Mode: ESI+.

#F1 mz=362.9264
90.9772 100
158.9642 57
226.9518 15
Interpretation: Reads as salt cluster ion (C5H5O10Na6+). Estimated probability 0.94. RT 625 s.

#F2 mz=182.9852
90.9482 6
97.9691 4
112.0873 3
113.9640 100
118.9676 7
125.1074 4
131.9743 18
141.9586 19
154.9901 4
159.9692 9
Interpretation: Reads as iron adduct ion (FeC5H7N2O2+). A better scan would help confirm this. Estimated probability 0.91. RT 680 s.

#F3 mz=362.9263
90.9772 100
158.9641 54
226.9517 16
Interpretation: Reads as salt cluster ion (C5H5O10Na6+). Estimated probability 0.94. RT 593 s.

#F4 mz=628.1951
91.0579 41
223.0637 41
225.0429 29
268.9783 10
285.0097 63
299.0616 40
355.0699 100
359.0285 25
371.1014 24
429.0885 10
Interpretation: Reads as siloxane background ion. Estimated probability 0.95. RT 599 s.

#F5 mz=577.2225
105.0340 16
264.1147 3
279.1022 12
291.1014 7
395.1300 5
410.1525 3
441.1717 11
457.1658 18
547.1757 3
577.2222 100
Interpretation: Candidate ion formulas, none certain: C36H33O7+ (score 0.53, explains 84%). The first would be C36H32O7 as [M+H]+. If C36H33O7+: fragment formulas: 547.1757 C34H27O7+, 457.1658 C28H25O6+, 441.1717 C28H25O5+, 395.1300 C26H19O4+, 279.1022 C18H15O3+, 105.0340 C7H5O+. RT 538 s.

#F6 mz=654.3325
83.0499 8 C5H7O+
147.1168 13 C11H15+
239.0479 5 C11H12O4P+
337.0240 39 C11H15O8P2+
393.0862 18
469.1175 12 C21H27O8P2+
525.1800 46
581.2430 100 C29H43O8P2+ (loss of C4H11N)
637.3057 74 C33H51O8P2+ (loss of NH3)
637.4109 4
Interpretation: Tentatively CC(C)(C)c1ccc(OP2(=O)OCC3(CO2)COP(=O)(Oc2ccc(C(C)(C)C)cc2C(C)(C)C)OC3)c(C(C)(C)C)c1 (C33H50O8P2, [M+NH4]+). Class: Organic phosphoric acids and derivatives. Estimated probability 0.66. RT 524 s.
Structure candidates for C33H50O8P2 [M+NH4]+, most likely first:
  0.66 CC(C)(C)c1ccc(OP2(=O)OCC3(CO2)COP(=O)(Oc2ccc(C(C)(C)C)cc2C(C)(C)C)OC3)c(C(C)(C)C)c1
  0.34 something else

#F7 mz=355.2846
81.0705 96 C6H9+
95.0860 100 C7H11+
109.1017 69 C8H13+
121.1015 37 C9H13+
133.1016 38 C10H13+
161.1325 30 C12H17+
163.1483 31 C12H19+
245.2265 68 C18H29+
263.2369 75
337.2743 49 C21H37O3+ (loss of H2O)
Interpretation: C21H39O4+; most likely C21H38O4 as [M+H]+. No structure assigned. Estimated probability 0.95. RT 453 s.

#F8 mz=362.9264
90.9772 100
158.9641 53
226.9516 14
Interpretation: Reads as salt cluster ion (C5H5O10Na6+). Estimated probability 0.94. RT 567 s.

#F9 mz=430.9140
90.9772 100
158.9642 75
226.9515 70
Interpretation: Reads as salt cluster ion (C6H6O12Na7+). Estimated probability 0.84. RT 564 s.

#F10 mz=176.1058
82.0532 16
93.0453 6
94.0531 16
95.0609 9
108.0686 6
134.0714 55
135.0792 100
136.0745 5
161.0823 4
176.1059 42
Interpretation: Fragments with one fitting formula: 134.0714 C7H8N3+. RT 692 s.

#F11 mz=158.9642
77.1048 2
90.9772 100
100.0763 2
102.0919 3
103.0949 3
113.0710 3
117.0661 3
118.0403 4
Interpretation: Reads as inorganic or metal-containing ion. A better scan would help confirm this. Estimated probability 0.78. RT 616 s.

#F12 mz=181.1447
97.0765 57 C5H9N2+ (loss of C4H8N2)
112.0874 31 C5H10N3+ (loss of C4H7N)
116.9723 60
122.0716 44 C6H8N3+ (loss of C3H9N)
123.0920 55 C7H11N2+ (loss of C2H6N2)
138.1027 70 C7H12N3+ (loss of C2H5N)
139.0977 58 C6H11N4+ (loss of C3H6)
164.0822 32
164.1183 67 C9H14N3+ (loss of NH3)
181.1447 100 C9H17N4+ precursor
Interpretation: Tentative composition C9H17N4+. Estimated probability 0.88. RT 654 s.

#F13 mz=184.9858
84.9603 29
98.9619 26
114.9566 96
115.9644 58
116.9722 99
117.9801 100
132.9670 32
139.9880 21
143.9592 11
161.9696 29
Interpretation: Reads as inorganic or metal-containing ion. Estimated probability 0.80. RT 382 s.

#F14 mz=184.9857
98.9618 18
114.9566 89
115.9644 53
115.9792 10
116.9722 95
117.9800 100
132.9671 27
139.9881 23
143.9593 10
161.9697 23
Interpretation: Reads as inorganic or metal-containing ion. Estimated probability 0.80. RT 690 s.

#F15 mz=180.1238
97.0765 35 C5H9N2+ (loss of C3H5N3)
110.0718 17 C5H8N3+ (loss of C3H6N2)
112.0873 42 C5H10N3+ (loss of C3H4N2)
113.9640 31
122.0716 26 C6H8N3+ (loss of C2H6N2)
137.0820 20 C6H9N4+ (loss of C2H5N)
138.1024 42 C7H12N3+ (loss of CH2N2)
139.0976 51 C6H11N4+ (loss of C2H3N)
163.0968 26
180.1244 100 C8H14N5+ precursor
Interpretation: Tentative composition C8H14N5+. Estimated probability 0.57. RT 677 s.

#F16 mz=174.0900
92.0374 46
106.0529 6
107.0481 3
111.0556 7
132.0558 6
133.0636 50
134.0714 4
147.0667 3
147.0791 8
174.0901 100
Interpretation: Losses from the precursor: HCN to 147.0791. Fragments with one fitting formula: 134.0714 C7H8N3+, 132.0558 C7H6N3+. RT 670 s.

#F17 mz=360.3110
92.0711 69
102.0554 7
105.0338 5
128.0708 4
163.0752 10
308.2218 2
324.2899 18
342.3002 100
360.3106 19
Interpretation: C20H42NO4+; most likely C20H41NO4 as [M+H]+. No structure assigned. RT 393 s.

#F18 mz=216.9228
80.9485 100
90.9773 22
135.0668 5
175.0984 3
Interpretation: Reads as inorganic or metal-containing ion. Estimated probability 0.80. RT 594 s.

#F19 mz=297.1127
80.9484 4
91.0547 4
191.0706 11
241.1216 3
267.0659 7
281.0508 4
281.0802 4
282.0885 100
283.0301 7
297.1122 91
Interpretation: C18H17O4+; most likely C18H16O4 as [M+H]+. No structure assigned. RT 398 s.

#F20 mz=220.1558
95.0608 25 C5H7N2+
109.0764 29 C6H9N2+
112.0872 28 C5H10N3+
136.0869 36 C7H10N3+ (loss of C4H8N2)
137.0822 50 C6H9N4+ (loss of C5H9N)
162.1026 28 C9H12N3+ (loss of C2H6N2)
177.1136 33
179.0927 47
203.1296 38 C11H15N4+ (loss of NH3)
220.1558 100 C11H18N5+ precursor
Interpretation: Tentative composition C11H18N5+. Estimated probability 0.52. RT 694 s.

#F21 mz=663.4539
92.9446 3
147.1170 4
308.3833 4
327.0779 32
383.1407 44 C22H24O4P+
439.2033 67 C26H32O4P+
495.2660 100 C30H40O4P+
551.3286 56 C34H48O4P+
607.3910 29 C38H56O4P+ (loss of C4H8)
663.4529 7 C42H64O4P+ precursor
Interpretation: [M+H]+ of C42H63O4P, probably Tris(2,4-di-tert-butylphenyl)phosphate, CC(C)(C)c1ccc(OP(=O)(Oc2ccc(C(C)(C)C)cc2C(C)(C)C)Oc2ccc(C(C)(C)C)cc2C(C)(C)C)c(C(C)(C)C)c1. Class: Organic phosphoric acids and derivatives. Estimated probability 0.76. RT 596 s.
Structure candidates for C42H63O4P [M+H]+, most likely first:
  0.76 Tris(2,4-di-tert-butylphenyl)phosphate, CC(C)(C)c1ccc(OP(=O)(Oc2ccc(C(C)(C)C)cc2C(C)(C)C)Oc2ccc(C(C)(C)C)cc2C(C)(C)C)c(C(C)(C)C)c1
  0.04 tris(3,5-ditert-butylphenyl) phosphate, CC(C)(C)c1cc(OP(=O)(Oc2cc(C(C)(C)C)cc(C(C)(C)C)c2)Oc2cc(C(C)(C)C)cc(C(C)(C)C)c2)cc(C(C)(C)C)c1
  0.20 something else

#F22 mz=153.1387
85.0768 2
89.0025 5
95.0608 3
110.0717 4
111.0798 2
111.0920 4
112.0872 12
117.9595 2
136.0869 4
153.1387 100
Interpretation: Tentative composition C9H17N2+. The call may need more than this one scan. RT 592 s.

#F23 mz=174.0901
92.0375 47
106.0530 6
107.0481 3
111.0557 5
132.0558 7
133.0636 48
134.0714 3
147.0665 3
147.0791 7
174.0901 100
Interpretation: Losses from the precursor: HCN to 147.0791. Fragments with one fitting formula: 134.0714 C7H8N3+, 132.0558 C7H6N3+. RT 704 s.

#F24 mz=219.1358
110.0716 49 C5H8N3+
112.0873 32 C5H10N3+
136.0871 58 C7H10N3+ (loss of C3H5N3)
137.0824 51 C6H9N4+ (loss of C4H6N2)
151.0978 29 C7H11N4+ (loss of C3H4N2)
161.0824 32 C8H9N4+ (loss of C2H6N2)
177.1131 43
178.1087 49 C8H12N5+ (loss of C2H3N)
202.1093 43 C10H12N5+ (loss of NH3)
219.1360 100 C10H15N6+ precursor
Interpretation: Tentative composition C10H15N6+. Estimated probability 0.74. RT 704 s.

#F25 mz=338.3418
81.0705 44 C6H9+
83.0862 65 C6H11+
95.0861 39 C7H11+
97.1017 63 C7H13+
111.1174 36 C8H15+
121.1015 31 C9H13+
135.1169 37 C10H15+
303.3055 34 C22H39+ (loss of H2O + NH3)
321.3147 45
338.3416 100 C22H44NO+ precursor
Interpretation: C22H44NO+; most likely C22H43NO as [M+H]+. No structure assigned. Class: Fatty Acyls. Estimated probability 0.98. RT 633 s.

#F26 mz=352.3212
81.0705 100 C6H9+
83.0861 16 C6H11+
95.0861 99 C7H11+
109.1016 51 C8H13+
121.1013 12 C9H13+
123.1170 38 C9H15+
137.1325 19 C10H17+
141.1273 16 C9H17O+
335.2944 86
352.3211 18 C22H42NO2+ precursor
Interpretation: Tentatively the lipid FA 22:3 (C22H38O2, [M+NH4]+). Estimated probability 0.54. RT 471 s.

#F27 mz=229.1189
106.0405 41 C5H4N3+
120.0562 19 C6H6N3+
147.0668 96 C7H7N4+ (loss of C4H6N2)
149.0819 19 C7H9N4+ (loss of C4H4N2)
161.0824 26 C8H9N4+ (loss of C3H4N2)
187.0978 56 C10H11N4+ (loss of CH2N2)
188.0927 58
188.1063 100 C10H12N4+•
202.1088 22 C10H12N5+ (loss of HCN)
229.1205 96 C11H13N6+ precursor
Interpretation: Tentative composition C11H13N6+. Estimated probability 0.57. RT 690 s.

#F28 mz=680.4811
327.0778 15
383.1406 35
439.2036 55 C26H32O4P+
495.2660 100 C30H40O4P+
551.3282 55
607.3919 50 C38H56O4P+ (loss of C4H11N)
663.4538 33 C42H64O4P+ (loss of NH3)
Interpretation: [M+NH4]+ of C42H63O4P, probably Tris(2,4-di-tert-butylphenyl)phosphate, CC(C)(C)c1ccc(OP(=O)(Oc2ccc(C(C)(C)C)cc2C(C)(C)C)Oc2ccc(C(C)(C)C)cc2C(C)(C)C)c(C(C)(C)C)c1. Class: Organic phosphoric acids and derivatives. Estimated probability 0.84. RT 608 s.
Structure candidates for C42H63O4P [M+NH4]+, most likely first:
  0.84 Tris(2,4-di-tert-butylphenyl)phosphate, CC(C)(C)c1ccc(OP(=O)(Oc2ccc(C(C)(C)C)cc2C(C)(C)C)Oc2ccc(C(C)(C)C)cc2C(C)(C)C)c(C(C)(C)C)c1
  0.16 something else

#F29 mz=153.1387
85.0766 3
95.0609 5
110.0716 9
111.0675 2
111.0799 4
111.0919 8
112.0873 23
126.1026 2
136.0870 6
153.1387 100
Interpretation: Ion formula C9H17N2+; adduct and structure open. A better scan would help confirm this. RT 617 s.

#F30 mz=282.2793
81.0706 42 C6H9+
83.0862 67 C6H11+
95.0862 47 C7H11+
97.1017 71 C7H13+
111.1173 32 C8H15+
121.1014 30 C9H13+
135.1170 37 C10H15+
247.2421 53 C18H31+ (loss of H2O + NH3)
265.2528 44 C18H33O+ (loss of NH3)
282.2792 100 C18H36NO+ precursor
Interpretation: Tentatively the lipid FA 18:1 amide (C18H35NO, [M+H]+). Estimated probability 0.52. RT 498 s.

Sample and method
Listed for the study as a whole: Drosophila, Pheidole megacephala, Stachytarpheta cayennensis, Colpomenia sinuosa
Instrument: Q Exactive
Sample: extract: methanol-water (7:3); method: C18 reverse phase, positive mode, Q Exactive; latitude and longitude as deposited: 21.62 N, 158.02 W
Study: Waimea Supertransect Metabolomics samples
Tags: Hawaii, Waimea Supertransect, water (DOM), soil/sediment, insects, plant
